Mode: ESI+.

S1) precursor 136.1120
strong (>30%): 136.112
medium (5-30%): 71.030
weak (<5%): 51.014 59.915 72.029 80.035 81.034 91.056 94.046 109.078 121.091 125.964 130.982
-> Composition C9H14N+; not identified further. Elutes at 10.5 min.

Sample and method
Organism listed for the study: Law enforcement seizures, Powder
Sample: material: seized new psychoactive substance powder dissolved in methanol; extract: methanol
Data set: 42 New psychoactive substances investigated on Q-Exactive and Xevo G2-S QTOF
